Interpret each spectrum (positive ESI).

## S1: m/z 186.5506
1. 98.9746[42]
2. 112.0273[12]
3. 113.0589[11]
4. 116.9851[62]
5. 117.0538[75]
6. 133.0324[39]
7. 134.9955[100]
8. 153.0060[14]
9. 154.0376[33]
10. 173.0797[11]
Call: No annotation. Eluted at 262 s.

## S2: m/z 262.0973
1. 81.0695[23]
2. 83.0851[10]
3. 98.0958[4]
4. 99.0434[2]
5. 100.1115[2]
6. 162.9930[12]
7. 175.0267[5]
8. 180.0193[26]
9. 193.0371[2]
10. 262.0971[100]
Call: Tentative formulas, best first: C15H17ClNO+ (score 0.56, explains 60%). Assuming C15H17ClNO+: fragments: 180.0193 C9H7ClNO+, 162.9930 C9H4ClO+, 98.0958 C6H12N+, 83.0851 C6H11+, 81.0695 C6H9+. Eluted at 250 s.

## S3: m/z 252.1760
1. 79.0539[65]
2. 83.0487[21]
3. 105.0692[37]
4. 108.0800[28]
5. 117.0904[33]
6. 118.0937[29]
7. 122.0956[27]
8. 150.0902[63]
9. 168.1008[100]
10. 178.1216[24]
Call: By mass alone: 122.0956 C8H12N+, 108.0800 C7H10N+, 105.0692 C8H9+, 79.0539 C6H7+. Eluted at 266 s.

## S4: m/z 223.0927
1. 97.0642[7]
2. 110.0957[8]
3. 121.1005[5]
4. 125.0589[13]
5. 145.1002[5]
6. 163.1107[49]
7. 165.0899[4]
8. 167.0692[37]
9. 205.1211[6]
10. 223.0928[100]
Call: C10H16NaO4+; most likely C10H16O4 as [M+Na]+. No structure assigned. Eluted at 250 s.

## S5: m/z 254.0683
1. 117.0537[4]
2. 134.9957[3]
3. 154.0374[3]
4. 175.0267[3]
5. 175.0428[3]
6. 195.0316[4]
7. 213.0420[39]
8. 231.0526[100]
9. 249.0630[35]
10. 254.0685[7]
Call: Reads as metal adduct ion. Confidence 0.73. Eluted at 252 s.

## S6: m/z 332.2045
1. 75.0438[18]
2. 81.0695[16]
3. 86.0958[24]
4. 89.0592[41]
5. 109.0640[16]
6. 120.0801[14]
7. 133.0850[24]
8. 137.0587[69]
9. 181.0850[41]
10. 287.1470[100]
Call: Tentative composition C16H30NO6+. Confidence 0.84. Eluted at 256 s.
Assigned peaks: 75.0438 C3H7O2+; 81.0695 C6H9+; 89.0592 C4H9O2+; 109.0640 C7H9O+; 133.0850 C6H13O3+; 137.0587 C8H9O2+; 181.0850 C10H13O3+; 287.1470 C14H23O6+ (loss of C2H7N)

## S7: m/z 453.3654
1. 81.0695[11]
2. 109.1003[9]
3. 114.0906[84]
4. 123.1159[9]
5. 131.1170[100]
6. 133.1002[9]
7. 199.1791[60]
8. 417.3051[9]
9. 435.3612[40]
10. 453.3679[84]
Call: C26H49N2O4+; most likely C26H48N2O4 as [M+H]+. No structure assigned. Confidence 0.72. Eluted at 261 s.
Assigned peaks: 81.0695 C6H9+; 109.1003 C8H13+; 114.0906 C6H12NO+; 123.1159 C9H15+; 131.1170 C6H15N2O+; 133.1002 C10H13+; 199.1791 C11H23N2O+; 453.3679 C26H49N2O4+ (precursor)

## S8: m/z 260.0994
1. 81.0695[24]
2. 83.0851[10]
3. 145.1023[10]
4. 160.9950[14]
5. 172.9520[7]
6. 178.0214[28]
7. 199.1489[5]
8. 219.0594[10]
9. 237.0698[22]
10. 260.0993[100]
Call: By mass alone: 83.0851 C6H11+, 81.0695 C6H9+. Eluted at 250 s.

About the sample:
Source given for the study: environmental samples
MS platform: Q Exactive
Preparation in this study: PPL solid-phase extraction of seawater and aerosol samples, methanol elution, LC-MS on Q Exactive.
Run details: time: bloom 3; extract: PPL solid-phase extraction, methanol elution
Study: IIN - MART2018 Sea Spray Aerosol
MassIVE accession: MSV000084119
